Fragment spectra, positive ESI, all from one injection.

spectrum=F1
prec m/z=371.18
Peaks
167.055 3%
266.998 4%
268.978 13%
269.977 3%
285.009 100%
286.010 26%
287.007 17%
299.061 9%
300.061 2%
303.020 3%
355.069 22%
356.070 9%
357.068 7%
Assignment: Reads as siloxane background ion. tR 12.7 min.

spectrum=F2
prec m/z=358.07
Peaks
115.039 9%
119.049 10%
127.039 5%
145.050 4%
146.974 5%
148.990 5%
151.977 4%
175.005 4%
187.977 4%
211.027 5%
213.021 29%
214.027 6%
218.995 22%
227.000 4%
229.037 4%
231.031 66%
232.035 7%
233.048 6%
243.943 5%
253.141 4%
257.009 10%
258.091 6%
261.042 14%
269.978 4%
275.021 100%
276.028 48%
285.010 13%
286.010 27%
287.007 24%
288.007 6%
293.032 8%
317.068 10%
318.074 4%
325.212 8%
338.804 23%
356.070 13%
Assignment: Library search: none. No formula scored well. Fragments with one fitting formula: 127.039 C6H7O3+, 115.039 C5H7O3+. tR 12.7 min.

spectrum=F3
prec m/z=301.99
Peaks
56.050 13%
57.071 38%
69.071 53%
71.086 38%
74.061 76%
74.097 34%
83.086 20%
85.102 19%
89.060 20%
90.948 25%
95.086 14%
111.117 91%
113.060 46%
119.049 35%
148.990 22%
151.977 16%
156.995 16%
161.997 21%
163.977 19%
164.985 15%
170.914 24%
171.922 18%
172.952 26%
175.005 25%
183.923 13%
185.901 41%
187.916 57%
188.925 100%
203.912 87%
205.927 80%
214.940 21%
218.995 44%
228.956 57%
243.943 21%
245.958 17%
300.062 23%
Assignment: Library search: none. No formula scored well. Fragments with one fitting formula: 95.086 C7H11+, 89.060 C4H9O2+, 85.102 C6H13+, 83.086 C6H11+, 74.097 C4H12N+, 74.061 C3H8NO+, 71.086 C5H11+, 69.071 C5H9+. tR 12.7 min.

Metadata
Organism or sample type: Theonella swinhoei
Mass spectrometer: Q Exactive
Preparation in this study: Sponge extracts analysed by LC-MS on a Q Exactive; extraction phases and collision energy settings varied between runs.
Study: Theonella swinhoei (white chemotype)
MassIVE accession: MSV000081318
